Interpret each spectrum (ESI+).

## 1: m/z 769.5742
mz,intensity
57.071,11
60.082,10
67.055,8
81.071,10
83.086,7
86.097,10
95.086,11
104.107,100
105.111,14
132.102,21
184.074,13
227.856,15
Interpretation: By mass alone: 132.102 C6H14NO2+, 104.107 C5H14NO+, 95.086 C7H11+, 86.097 C5H12N+, 83.086 C6H11+, 81.071 C6H9+. Possible markers: 104.107 (choline). Retention 1276 s.

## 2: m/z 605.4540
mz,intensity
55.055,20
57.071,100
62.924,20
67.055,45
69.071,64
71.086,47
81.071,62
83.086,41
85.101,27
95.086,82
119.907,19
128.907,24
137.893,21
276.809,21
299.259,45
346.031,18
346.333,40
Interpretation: By mass alone: 95.086 C7H11+, 85.101 C6H13+, 83.086 C6H11+, 81.071 C6H9+, 71.086 C5H11+, 69.071 C5H9+, 67.055 C5H7+, 55.055 C4H7+. Retention 1283 s.

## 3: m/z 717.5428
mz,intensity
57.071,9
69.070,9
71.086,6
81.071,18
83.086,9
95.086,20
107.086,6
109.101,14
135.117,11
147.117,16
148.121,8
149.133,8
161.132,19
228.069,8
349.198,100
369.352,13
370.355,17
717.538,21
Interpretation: By mass alone: 109.101 C8H13+, 107.086 C8H11+, 95.086 C7H11+, 83.086 C6H11+, 81.071 C6H9+, 71.086 C5H11+, 69.070 C5H9+. Retention 1275 s.

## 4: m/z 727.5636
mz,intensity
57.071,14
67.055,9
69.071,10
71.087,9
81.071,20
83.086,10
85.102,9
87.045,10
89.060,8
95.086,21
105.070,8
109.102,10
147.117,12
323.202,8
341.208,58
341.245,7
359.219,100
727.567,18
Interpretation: Tentative composition C47H76NaO4+. Retention 1294 s.

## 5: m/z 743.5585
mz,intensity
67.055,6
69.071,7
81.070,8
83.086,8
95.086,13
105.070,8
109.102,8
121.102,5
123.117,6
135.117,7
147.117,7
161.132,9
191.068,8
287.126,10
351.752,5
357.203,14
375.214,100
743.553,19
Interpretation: Tentative composition C47H76NaO5+. Retention 1267 s.

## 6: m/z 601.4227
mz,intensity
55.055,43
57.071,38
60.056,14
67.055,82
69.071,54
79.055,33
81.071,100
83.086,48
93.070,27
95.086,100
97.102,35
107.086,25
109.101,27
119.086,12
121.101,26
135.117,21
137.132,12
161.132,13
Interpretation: By mass alone: 135.117 C10H15+, 121.101 C9H13+, 119.086 C9H11+, 109.101 C8H13+, 107.086 C8H11+, 97.102 C7H13+, 95.086 C7H11+, 93.070 C7H9+, 83.086 C6H11+, 81.071 C6H9+, 79.055 C6H7+. Retention 1269 s.

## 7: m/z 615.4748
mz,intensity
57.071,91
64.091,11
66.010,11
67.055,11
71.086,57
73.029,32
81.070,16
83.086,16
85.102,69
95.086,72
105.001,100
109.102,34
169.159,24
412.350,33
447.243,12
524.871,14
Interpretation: By mass alone: 169.159 C11H21O+, 109.102 C8H13+, 95.086 C7H11+, 85.102 C6H13+, 83.086 C6H11+, 81.070 C6H9+, 73.029 C3H5O2+, 71.086 C5H11+. Retention 1274 s.

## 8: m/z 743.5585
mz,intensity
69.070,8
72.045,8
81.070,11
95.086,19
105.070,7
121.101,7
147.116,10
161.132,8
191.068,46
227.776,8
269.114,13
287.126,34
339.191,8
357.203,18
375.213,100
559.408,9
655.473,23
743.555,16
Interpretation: Tentative composition C47H76NaO5+. Retention 1276 s.
Peaks:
743.555 C47H76NaO5+ precursor
655.473 C42H64NaO4+ (C5H12O lost)
287.126 C15H20NaO4+
191.068 C9H12NaO3+
121.101 C9H13+
105.070 C8H9+
95.086 C7H11+
81.070 C6H9+
69.070 C5H9+

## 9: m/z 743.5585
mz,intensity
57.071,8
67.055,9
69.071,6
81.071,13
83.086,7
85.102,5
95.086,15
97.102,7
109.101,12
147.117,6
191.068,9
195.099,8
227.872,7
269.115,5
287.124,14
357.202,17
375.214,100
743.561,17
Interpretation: Tentative composition C47H76NaO5+. Retention 1285 s.

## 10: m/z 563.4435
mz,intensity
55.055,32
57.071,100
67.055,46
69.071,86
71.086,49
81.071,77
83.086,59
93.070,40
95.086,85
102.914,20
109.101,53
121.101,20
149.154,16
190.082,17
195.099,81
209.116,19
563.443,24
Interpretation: C36H60NaO3+; most likely C36H60O3 as [M+Na]+. No structure assigned. A better scan would help confirm this. Retention 1278 s.
Structure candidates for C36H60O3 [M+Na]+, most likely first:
CC(=O)CCCCCCC(=O)OC1CCC2(C)C(=CCC3C2CCC2(C)C(C(C)CCCC(C)C)CCC32)C1 12%
CC(C)CCCC(C)C1CCC2C3CC=C4CC(OC(=O)CCCCCCCC=O)CCC4(C)C3CCC12C 11%
other 77%
Peaks:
563.443 C36H60NaO3+ precursor
209.116 C10H18NaO3+
121.101 C9H13+
109.101 C8H13+
95.086 C7H11+
93.070 C7H9+
83.086 C6H11+
81.071 C6H9+
71.086 C5H11+
69.071 C5H9+
67.055 C5H7+
57.071 C4H9+
55.055 C4H7+

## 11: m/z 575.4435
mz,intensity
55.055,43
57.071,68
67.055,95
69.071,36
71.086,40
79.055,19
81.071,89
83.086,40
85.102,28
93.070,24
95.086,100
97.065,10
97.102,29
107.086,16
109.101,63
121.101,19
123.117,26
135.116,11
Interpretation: By mass alone: 123.117 C9H15+, 121.101 C9H13+, 109.101 C8H13+, 107.086 C8H11+, 97.102 C7H13+, 97.065 C6H9O+, 95.086 C7H11+, 93.070 C7H9+, 85.102 C6H13+, 83.086 C6H11+, 81.071 C6H9+, 79.055 C6H7+. Retention 1269 s.

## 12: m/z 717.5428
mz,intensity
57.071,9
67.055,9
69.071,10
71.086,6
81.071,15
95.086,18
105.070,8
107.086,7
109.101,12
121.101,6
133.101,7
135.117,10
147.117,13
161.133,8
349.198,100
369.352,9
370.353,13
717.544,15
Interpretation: By mass alone: 121.101 C9H13+, 109.101 C8H13+, 107.086 C8H11+, 105.070 C8H9+, 95.086 C7H11+, 81.071 C6H9+. Retention 1266 s.

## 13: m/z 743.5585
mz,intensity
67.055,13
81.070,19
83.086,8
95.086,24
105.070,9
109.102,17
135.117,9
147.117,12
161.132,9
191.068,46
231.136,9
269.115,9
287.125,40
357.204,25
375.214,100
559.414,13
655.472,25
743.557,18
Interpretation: Tentative composition C47H76NaO5+. Retention 1271 s.

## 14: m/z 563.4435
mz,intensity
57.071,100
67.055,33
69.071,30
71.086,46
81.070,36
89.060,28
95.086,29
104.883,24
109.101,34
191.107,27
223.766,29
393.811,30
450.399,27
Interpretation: C36H60NaO3+; most likely C36H60O3 as [M+Na]+. No structure assigned. Likely class: Steroids and steroid derivatives. A better scan would help confirm this. Retention 1297 s.
Structure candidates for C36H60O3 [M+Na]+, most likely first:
CC(=O)CCCCCCC(=O)OC1CCC2(C)C(=CCC3C2CCC2(C)C(C(C)CCCC(C)C)CCC32)C1 12%
CC(C)CCCC(C)C1CCC2C3CC=C4CC(OC(=O)CCCCCCCC=O)CCC4(C)C3CCC12C 11%
other 77%
Peaks:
191.107 C12H15O2+
109.101 C8H13+
95.086 C7H11+
81.070 C6H9+
71.086 C5H11+
69.071 C5H9+
67.055 C5H7+
57.071 C4H9+

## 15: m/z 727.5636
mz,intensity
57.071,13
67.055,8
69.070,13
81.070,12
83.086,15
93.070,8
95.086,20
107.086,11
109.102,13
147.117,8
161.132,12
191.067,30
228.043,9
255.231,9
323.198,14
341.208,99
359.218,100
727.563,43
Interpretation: Tentative composition C47H76NaO4+. Retention 1289 s.

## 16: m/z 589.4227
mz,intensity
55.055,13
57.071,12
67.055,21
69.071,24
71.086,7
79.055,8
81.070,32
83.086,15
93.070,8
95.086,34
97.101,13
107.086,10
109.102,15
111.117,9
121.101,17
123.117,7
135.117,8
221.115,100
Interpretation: Tentative composition C32H62O7P+. A better scan would help confirm this. Retention 1287 s.
Peaks:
135.117 C10H15+
123.117 C9H15+
121.101 C9H13+
111.117 C8H15+
109.102 C8H13+
107.086 C8H11+
97.101 C7H13+
95.086 C7H11+
93.070 C7H9+
83.086 C6H11+
81.070 C6H9+
79.055 C6H7+
71.086 C5H11+
69.071 C5H9+
67.055 C5H7+
57.071 C4H9+
55.055 C4H7+

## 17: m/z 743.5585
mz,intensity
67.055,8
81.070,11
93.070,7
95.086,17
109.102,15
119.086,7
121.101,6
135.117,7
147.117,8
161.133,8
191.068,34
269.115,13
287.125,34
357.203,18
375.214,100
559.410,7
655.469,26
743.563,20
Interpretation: Tentative composition C47H76NaO5+. Retention 1280 s.

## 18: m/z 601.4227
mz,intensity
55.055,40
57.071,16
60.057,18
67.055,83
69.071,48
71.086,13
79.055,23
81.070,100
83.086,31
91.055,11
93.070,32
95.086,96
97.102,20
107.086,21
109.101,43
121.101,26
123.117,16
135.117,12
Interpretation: By mass alone: 135.117 C10H15+, 123.117 C9H15+, 121.101 C9H13+, 109.101 C8H13+, 107.086 C8H11+, 97.102 C7H13+, 95.086 C7H11+, 93.070 C7H9+, 91.055 C7H7+, 83.086 C6H11+, 81.070 C6H9+, 79.055 C6H7+, 71.086 C5H11+, 69.071 C5H9+. Retention 1265 s.

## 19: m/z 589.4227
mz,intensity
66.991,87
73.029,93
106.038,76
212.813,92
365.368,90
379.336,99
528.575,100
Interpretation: Tentative composition C32H62O7P+. A better scan would help confirm this. Retention 1269 s.

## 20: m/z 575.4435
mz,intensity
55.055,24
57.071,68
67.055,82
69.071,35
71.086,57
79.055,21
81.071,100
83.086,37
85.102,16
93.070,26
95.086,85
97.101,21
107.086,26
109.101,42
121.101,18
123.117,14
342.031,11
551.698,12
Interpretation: By mass alone: 121.101 C9H13+, 109.101 C8H13+, 107.086 C8H11+, 97.101 C7H13+, 95.086 C7H11+, 93.070 C7H9+, 85.102 C6H13+, 83.086 C6H11+, 81.071 C6H9+, 79.055 C6H7+, 71.086 C5H11+. Retention 1273 s.

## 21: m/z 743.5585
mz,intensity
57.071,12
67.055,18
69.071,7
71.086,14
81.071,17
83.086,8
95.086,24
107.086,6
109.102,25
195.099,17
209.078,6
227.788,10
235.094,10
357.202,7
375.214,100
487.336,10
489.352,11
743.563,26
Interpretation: By mass alone: 109.102 C8H13+, 107.086 C8H11+, 95.086 C7H11+, 83.086 C6H11+, 81.071 C6H9+. Retention 1295 s.

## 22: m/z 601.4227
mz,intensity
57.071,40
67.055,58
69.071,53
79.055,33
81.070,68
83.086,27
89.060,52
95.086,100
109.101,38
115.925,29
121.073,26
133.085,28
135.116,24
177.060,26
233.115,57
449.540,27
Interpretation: By mass alone: 109.101 C8H13+, 95.086 C7H11+, 89.060 C4H9O2+, 83.086 C6H11+, 81.070 C6H9+, 79.055 C6H7+, 69.071 C5H9+, 67.055 C5H7+. Possible markers: 89.060 (polyethylene glycol unit). Retention 1288 s.

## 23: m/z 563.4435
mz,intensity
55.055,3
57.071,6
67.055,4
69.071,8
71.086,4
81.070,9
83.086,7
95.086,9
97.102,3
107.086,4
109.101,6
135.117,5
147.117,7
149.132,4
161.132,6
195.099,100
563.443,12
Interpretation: Tentative composition C36H60NaO3+. Likely class: Steroids and steroid derivatives. Retention 1268 s.
Structure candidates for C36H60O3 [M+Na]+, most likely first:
CC(C)CCCC(C)C1CCC2C3CC=C4CC(OC(=O)CCCCCCCC=O)CCC4(C)C3CCC12C 34%
CC(=O)CCCCCCC(=O)OC1CCC2(C)C(=CCC3C2CCC2(C)C(C(C)CCCC(C)C)CCC32)C1 7%
other 59%
Peaks:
563.443 C36H60NaO3+ precursor
195.099 C9H16NaO3+
161.132 C12H17+
147.117 C11H15+
135.117 C10H15+
109.101 C8H13+
107.086 C8H11+
95.086 C7H11+
83.086 C6H11+
81.070 C6H9+
69.071 C5H9+
67.055 C5H7+
57.071 C4H9+

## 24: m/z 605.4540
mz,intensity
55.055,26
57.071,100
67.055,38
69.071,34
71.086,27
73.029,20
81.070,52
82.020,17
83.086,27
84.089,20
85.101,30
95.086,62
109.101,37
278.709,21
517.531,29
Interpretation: By mass alone: 95.086 C7H11+, 85.101 C6H13+, 83.086 C6H11+, 81.070 C6H9+, 73.029 C3H5O2+, 55.055 C4H7+. Retention 1288 s.

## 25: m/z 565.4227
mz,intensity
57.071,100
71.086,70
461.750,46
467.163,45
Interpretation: Tentatively the lipid PA O-27:0 (C30H61O7P, [M+H]+). Retention 1278 s.
Peaks:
71.086 C5H11+
57.071 C4H9+

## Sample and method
Organism or sample type: Homo sapiens
Acquired on: Q Exactive Plus
Study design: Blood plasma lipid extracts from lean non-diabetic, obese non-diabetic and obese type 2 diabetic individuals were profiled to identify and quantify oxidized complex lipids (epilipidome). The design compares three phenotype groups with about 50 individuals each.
Extract: MTBE/methanol
Material: blood plasma
Study: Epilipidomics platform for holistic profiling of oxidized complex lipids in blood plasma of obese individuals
